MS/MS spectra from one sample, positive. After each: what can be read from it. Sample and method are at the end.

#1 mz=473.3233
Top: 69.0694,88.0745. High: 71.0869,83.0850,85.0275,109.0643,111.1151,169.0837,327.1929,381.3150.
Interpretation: Ion formula probably C29H45O5+. Retention 1716 s.

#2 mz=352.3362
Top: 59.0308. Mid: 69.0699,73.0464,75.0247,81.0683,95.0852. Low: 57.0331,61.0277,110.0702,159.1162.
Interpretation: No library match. No formula scored well. Fragments with one fitting formula: 95.0852 C7H11+, 69.0699 C5H9+, 61.0277 C2H5O2+, 57.0331 C3H5O+. Retention 1721 s.

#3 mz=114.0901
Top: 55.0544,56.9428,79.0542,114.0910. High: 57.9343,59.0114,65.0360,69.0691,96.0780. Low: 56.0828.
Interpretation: Composition C6H12NO+; not identified further. Retention 1722 s.

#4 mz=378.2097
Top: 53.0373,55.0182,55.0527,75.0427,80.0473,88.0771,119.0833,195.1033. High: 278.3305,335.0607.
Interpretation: Ion formula probably C17H32NO8+. A better scan would help confirm this. Retention 1734 s.

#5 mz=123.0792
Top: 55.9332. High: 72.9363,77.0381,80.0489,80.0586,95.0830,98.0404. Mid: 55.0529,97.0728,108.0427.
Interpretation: C8H11O+; most likely C8H10O as [M+H]+. No structure assigned. Some main peaks are unassigned, so the spectrum may be mixed. Retention 1734 s.

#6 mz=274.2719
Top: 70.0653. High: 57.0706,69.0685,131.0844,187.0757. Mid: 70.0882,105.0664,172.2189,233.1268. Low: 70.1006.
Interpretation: Composition C16H36NO2+; not identified further. Retention 1743 s.

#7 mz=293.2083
Top: 55.0533 [C4H7+],121.0640 [C8H9O+]. High: 69.0686 [C5H9+],79.0531 [C6H7+],107.0480 [C7H7O+],108.0548. Mid: 81.0685 [C6H9+],107.0839 [C8H11+],109.0639 [C7H9O+],111.0435 [C6H7O2+].
Interpretation: C18H29O3+; most likely C18H28O3 as [M+H]+. No structure assigned. Retention 1757 s.

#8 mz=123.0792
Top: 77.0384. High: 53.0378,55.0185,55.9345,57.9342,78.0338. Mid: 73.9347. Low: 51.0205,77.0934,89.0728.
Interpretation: C8H11O+; most likely C8H10O as [M+H]+. No structure assigned. Some main peaks are unassigned, so the spectrum may be mixed. Retention 1766 s.

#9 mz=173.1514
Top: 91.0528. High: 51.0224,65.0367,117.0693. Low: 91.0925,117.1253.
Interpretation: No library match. No formula scored well. Retention 1794 s.

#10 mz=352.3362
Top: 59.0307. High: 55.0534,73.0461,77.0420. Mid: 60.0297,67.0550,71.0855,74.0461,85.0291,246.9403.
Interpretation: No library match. No formula scored well. Fragments with one fitting formula: 71.0855 C5H11+, 55.0534 C4H7+. Retention 1800 s.

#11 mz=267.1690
Top: 98.9836 [H4O4P+]. Mid: 77.0389 [C6H5+],123.0796 [C8H11O+]. Low: 57.0686 [C4H9+],62.9623,67.0521,71.0487 [C4H7O+],95.0850 [C7H11+],96.0830,100.9854.
Interpretation: C12H28O4P+; most likely C12H27O4P as [M+H]+. No structure assigned. Retention 1826 s.
Structure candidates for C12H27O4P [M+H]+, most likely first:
  Triisobutyl phosphate, CC(C)COP(=O)(OCC(C)C)OCC(C)C, p=0.11
  Tributyl phosphate, CCCCOP(=O)(OCCCC)OCCCC, p=0.07
  butyl 6-methylheptyl hydrogen phosphate, CCCCOP(=O)(O)OCCCCCC(C)C, p=0.04
  butyl octyl hydrogen phosphate, CCCCCCCCOP(=O)(O)OCCCC, p=0.04
  not listed, p=0.74

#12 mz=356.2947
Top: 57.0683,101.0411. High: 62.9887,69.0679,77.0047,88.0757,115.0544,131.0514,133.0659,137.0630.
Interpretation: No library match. No formula scored well. Fragments with one fitting formula: 88.0757 C4H10NO+, 57.0683 C4H9+. Retention 1848 s.

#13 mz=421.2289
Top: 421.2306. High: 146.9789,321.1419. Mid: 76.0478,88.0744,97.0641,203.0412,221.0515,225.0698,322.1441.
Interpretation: Composition C18H39NaO7P+; not identified further. A better scan would help confirm this. Retention 1857 s.

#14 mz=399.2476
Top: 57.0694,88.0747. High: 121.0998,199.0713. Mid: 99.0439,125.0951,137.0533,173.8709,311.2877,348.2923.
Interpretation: Tentatively Tri(butoxyethyl)phosphate, CCCCOCCOP(=O)(OCCOCCCC)OCCOCCCC (C18H39O7P, [M+H]+). Some main peaks are unassigned, so the spectrum may be mixed. Retention 1865 s.

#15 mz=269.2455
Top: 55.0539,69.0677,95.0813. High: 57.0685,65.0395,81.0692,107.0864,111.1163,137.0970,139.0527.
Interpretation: Composition C17H33O2+; not identified further. Some main peaks are unassigned, so the spectrum may be mixed. Retention 1877 s.

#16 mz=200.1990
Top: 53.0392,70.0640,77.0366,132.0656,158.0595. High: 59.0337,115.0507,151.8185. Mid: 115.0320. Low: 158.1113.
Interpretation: C12H26NO+; most likely C12H25NO as [M+H]+. No structure assigned. Some main peaks are unassigned, so the spectrum may be mixed. Retention 1882 s.

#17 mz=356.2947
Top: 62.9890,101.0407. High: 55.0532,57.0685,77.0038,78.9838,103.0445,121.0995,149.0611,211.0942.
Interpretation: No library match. No formula scored well. Fragments with one fitting formula: 121.0995 C9H13+, 57.0685 C4H9+, 55.0532 C4H7+. Retention 1927 s.

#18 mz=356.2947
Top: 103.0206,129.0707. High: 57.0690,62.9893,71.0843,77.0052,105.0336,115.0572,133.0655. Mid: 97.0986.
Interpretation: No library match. No formula scored well. Fragments with one fitting formula: 71.0843 C5H11+, 57.0690 C4H9+. Retention 1960 s.

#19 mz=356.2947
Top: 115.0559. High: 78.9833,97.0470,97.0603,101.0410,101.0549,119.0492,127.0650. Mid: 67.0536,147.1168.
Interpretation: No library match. No formula scored well. Fragments with one fitting formula: 67.0536 C5H7+. Retention 2025 s.

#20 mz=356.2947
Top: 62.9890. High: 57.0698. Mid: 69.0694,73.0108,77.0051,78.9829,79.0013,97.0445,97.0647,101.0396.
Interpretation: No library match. Tentative formulas, best first: C21H42NOS+ (47% of fragment height). Fragments with one fitting formula: 97.0647 C6H9O+, 69.0694 C5H9+, 57.0698 C4H9+. Retention 2065 s.

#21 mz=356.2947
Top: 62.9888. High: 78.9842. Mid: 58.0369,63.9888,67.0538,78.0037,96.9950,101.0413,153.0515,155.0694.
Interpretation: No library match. No formula scored well. Fragments with one fitting formula: 155.0694 C8H11O3+, 67.0538 C5H7+. Retention 2101 s.

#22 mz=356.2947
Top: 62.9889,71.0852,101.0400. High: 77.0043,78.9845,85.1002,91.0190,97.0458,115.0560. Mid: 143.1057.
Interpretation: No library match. No formula scored well. Fragments with one fitting formula: 85.1002 C6H13+, 71.0852 C5H11+. Retention 2126 s.

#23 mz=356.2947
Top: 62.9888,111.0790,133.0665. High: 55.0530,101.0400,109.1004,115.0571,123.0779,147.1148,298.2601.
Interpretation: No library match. Tentative formulas, best first: C21H42NOS+ (67% of fragment height). If right, neutral C21H41NOS, [M+H]+. If C21H42NOS+: assigned ions: 147.1148 C11H15+, 133.0665 C6H13OS+, 115.0571 C6H11S+, 111.0790 C7H11O+, 109.1004 C8H13+, 62.9888 CH3OS+, 55.0530 C4H7+. Retention 2152 s.

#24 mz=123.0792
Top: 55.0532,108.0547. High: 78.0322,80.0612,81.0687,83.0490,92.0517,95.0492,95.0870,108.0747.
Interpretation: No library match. No formula scored well. Mass differences fit C2H4 to 95.0492, C2H2O to 81.0687. Fragments with one fitting formula: 95.0492 C6H7O+, 83.0490 C5H7O+, 81.0687 C6H9+, 55.0532 C4H7+. Retention 2175 s.

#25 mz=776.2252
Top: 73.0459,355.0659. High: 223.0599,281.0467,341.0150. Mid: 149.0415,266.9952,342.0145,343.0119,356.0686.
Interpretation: Reads as siloxane background ion. Retention 2192 s.

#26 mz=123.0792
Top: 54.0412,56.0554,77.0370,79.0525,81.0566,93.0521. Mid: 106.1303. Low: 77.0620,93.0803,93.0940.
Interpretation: C8H11O+; most likely C8H10O as [M+H]+. No structure assigned. Some main peaks are unassigned, so the spectrum may be mixed. Retention 2207 s.

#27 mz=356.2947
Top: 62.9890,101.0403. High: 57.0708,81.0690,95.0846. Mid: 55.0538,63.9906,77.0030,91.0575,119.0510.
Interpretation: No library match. Tentative formulas, best first: C21H42NOS+ (54% of fragment height). If right, neutral C21H41NOS, [M+H]+. If C21H42NOS+: assigned ions: 119.0510 C5H11OS+, 101.0403 C5H9S+, 95.0846 C7H11+, 91.0575 C4H11S+, 81.0690 C6H9+, 62.9890 CH3OS+, 55.0538 C4H7+. Retention 2219 s.

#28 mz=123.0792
Top: 77.0375 [C6H5+]. High: 51.0221 [C4H3+],53.0374 [C4H5+],65.0389 [C5H5+],107.0462. Mid: 66.0406,80.0475,82.0504,106.0617. Low: 69.0689 [C5H9+].
Interpretation: Composition C8H11O+; not identified further. A better scan would help confirm this. Retention 2299 s.

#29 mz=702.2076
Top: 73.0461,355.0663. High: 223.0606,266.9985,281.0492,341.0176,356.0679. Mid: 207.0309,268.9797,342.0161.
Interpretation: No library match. No formula scored well. Retention 2331 s.

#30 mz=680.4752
Top: 663.4471 [C42H64O4P+]. High: 607.3867 [C38H56O4P+],664.4508. Mid: 608.3885. Low: 293.1319 [C23H17+],495.2609 [C30H40O4P+],551.3234 [C34H48O4P+],664.5598,665.4564.
Interpretation: Tentatively Tris(2,4-di-tert-butylphenyl)phosphate, CC(C)(C)c1ccc(OP(=O)(Oc2ccc(C(C)(C)C)cc2C(C)(C)C)Oc2ccc(C(C)(C)C)cc2C(C)(C)C)c(C(C)(C)C)c1 (C42H63O4P, [M+NH4]+). Another ion of the same compound would help confirm this. Retention 2351 s.

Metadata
Species: Brachypodium distachyon
Acquired on: 6520 Quadrupole Time-of-Flight LC/MS
Study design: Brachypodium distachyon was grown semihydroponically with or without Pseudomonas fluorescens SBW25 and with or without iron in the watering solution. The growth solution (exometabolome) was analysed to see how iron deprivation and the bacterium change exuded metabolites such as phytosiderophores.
Material: plant growth solution
Strain: Bd21 and SBW25
Title: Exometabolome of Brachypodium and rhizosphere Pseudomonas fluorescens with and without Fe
